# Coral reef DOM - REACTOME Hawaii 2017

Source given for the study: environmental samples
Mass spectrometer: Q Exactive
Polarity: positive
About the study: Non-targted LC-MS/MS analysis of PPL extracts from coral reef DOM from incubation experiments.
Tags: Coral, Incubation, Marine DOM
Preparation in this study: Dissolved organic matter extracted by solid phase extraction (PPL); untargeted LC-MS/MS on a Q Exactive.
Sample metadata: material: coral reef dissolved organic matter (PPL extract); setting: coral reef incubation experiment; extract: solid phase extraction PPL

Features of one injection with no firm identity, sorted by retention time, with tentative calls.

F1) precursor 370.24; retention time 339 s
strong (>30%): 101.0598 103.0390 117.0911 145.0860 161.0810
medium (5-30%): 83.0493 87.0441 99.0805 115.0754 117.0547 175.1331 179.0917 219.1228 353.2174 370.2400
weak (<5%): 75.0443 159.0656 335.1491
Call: Small ions: 161.0810 C7H13O4+, 145.0860 C7H13O3+, 117.0911 C6H13O2+, 103.0390 C4H7O3+, 101.0598 C5H9O2+. No formula scored well. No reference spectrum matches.

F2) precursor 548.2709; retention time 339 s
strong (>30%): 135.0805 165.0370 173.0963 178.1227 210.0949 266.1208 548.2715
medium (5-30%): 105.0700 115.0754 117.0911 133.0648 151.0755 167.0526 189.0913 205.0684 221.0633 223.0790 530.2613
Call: Small ions: 135.0805 C9H11O+, 117.0911 C6H13O2+, 115.0754 C6H11O2+, 105.0700 C8H9+. No formula scored well. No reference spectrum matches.

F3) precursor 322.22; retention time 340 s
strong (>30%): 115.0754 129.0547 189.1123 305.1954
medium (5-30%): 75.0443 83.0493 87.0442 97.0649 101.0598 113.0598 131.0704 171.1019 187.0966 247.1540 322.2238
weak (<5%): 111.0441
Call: Small ions: 115.0754 C6H11O2+, 113.0598 C6H9O2+, 97.0649 C6H9O+, 87.0442 C4H7O2+, 75.0443 C3H7O2+. No formula scored well. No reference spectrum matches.
